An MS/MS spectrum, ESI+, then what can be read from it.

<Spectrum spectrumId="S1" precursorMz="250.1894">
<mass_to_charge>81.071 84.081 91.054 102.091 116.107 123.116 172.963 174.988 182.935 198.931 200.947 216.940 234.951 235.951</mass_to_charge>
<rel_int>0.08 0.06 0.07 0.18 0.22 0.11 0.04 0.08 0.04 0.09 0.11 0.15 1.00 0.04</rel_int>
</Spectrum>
Fragments with one fitting formula: 91.054 C7H7+, 84.081 C5H10N+, 81.071 C6H9+. Formula: undetermined. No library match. Observed at 2.6 min.

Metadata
Sample origin: Mus musculus
Mass spectrometer: impact
Study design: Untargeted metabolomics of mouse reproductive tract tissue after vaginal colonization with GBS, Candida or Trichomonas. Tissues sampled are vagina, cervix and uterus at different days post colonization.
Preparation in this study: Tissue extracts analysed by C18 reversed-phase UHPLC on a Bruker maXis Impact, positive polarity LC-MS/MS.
Treatment: Candida colonization
Method: C18 RP-UHPLC positive maXis Impact
Material: vagina
MassIVE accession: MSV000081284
